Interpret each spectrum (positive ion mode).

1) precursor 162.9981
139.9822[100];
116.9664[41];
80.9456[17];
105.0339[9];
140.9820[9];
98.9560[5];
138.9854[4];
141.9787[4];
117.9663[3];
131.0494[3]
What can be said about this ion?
Reads as inorganic or metal-containing ion. Retention 8.8 min.

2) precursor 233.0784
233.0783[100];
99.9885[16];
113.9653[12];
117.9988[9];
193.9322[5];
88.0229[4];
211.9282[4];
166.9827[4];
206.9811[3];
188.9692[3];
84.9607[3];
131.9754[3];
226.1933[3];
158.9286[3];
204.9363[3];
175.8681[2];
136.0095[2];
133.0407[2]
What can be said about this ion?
Reads as inorganic or metal-containing ion. A better scan would help confirm this. Retention 8.8 min.

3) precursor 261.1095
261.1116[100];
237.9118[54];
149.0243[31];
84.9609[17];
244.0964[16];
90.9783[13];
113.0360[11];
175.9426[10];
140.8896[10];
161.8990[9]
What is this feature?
Reads as inorganic or metal-containing ion. A better scan would help confirm this. Retention 8.8 min.

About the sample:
Listed for the study as a whole: Homo sapiens, environmental samples
Instrument: Orbitrap (Q-Exactive)
Preparation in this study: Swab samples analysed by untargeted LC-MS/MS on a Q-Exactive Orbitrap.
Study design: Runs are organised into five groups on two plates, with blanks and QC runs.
Material: swab
